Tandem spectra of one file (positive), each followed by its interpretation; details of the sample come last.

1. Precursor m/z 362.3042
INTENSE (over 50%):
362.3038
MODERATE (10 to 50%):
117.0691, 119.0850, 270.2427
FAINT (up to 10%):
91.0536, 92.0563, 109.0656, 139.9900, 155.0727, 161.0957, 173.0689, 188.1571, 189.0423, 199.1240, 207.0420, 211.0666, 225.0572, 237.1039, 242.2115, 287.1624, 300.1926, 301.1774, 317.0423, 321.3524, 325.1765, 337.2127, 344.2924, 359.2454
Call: Tentative composition C23H40NO2+. Retention time: 285 s.
Peaks: 91.0536: C7H7+; 109.0656: C7H9O+; 117.0691: C9H9+; 119.0850: C9H11+; 161.0957: C11H13O+; 242.2115: C14H28NO2+; 270.2427: C16H32NO2+; 344.2924: C23H38NO+; 362.3038: precursor

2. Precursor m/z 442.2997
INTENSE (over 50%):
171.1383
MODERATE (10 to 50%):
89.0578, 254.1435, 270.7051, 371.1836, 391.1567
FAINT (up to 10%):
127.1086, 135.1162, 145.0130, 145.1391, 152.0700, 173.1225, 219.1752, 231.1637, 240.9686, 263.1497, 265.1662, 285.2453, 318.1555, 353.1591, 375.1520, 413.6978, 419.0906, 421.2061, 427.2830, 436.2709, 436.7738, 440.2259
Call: C20H44NO9+; most likely C20H40O9 as [M+NH4]+. No structure assigned. A better scan would help confirm this. Retention time: 304 s.
Peaks: 135.1162: C10H15+; 145.0130: C5H5O5+; 152.0700: C8H10NO2+; 171.1383: C10H19O2+; 219.1752: C15H23O+

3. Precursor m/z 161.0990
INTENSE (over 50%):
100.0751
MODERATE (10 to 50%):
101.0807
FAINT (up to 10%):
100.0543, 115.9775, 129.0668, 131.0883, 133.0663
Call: C8H17OS+; most likely C8H16OS as [M+H]+. No structure assigned. Some main peaks are unassigned, so the spectrum may be mixed. Retention time: 44 s.

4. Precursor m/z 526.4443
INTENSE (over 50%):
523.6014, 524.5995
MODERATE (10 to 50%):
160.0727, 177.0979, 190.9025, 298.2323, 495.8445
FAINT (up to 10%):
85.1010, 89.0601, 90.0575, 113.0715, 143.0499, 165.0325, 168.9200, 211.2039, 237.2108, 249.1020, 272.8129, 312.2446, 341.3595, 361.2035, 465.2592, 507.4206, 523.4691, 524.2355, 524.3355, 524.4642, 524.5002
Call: By mass alone: 113.0715 C5H9N2O+, 89.0601 C4H9O2+, 85.1010 C6H13+. Retention time: 546 s.

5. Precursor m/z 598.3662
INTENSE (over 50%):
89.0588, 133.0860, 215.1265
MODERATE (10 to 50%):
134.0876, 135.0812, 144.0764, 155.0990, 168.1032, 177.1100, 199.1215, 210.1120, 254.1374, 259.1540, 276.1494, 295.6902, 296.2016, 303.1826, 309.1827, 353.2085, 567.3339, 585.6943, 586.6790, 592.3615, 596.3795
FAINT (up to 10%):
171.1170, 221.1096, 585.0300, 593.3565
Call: By mass alone: 171.1170 C13H15+, 89.0588 C4H9O2+. Commonly read as 89.0588 (polyethylene glycol unit), though other structures fit. Retention time: 233 s.

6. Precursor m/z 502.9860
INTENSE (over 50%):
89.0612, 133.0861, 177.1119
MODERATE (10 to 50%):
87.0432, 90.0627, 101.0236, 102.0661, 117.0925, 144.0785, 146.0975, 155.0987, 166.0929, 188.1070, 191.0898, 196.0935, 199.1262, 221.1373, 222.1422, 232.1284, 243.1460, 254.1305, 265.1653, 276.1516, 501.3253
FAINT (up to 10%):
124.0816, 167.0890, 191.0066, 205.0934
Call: By mass alone: 101.0236 C4H5O3+, 87.0432 C4H7O2+. Retention time: 225 s.

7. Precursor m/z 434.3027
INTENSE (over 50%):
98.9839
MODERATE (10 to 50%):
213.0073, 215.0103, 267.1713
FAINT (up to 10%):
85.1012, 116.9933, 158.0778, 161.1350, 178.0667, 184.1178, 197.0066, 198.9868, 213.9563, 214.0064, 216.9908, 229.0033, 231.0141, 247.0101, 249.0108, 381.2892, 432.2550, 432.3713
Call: Tentative composition C22H45NO5P+. Retention time: 527 s.
Peaks: 98.9839: H4O4P+; 267.1713: C12H28O4P+

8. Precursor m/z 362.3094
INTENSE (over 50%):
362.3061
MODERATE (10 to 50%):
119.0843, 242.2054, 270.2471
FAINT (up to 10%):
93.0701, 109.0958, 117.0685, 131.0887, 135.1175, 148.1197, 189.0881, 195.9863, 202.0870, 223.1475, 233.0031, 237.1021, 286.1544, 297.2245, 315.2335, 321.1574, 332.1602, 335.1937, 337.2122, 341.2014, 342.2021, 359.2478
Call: By mass alone: 135.1175 C10H15+, 93.0701 C7H9+. Retention time: 287 s.

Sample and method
Sample origin: Homo sapiens
Acquired on: maXis
Study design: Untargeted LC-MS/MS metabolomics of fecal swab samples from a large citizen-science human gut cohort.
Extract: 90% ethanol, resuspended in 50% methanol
Clinical group: unhealthy (not otherwise specified)
Material: feces
Project: AmericanGut3K dataset
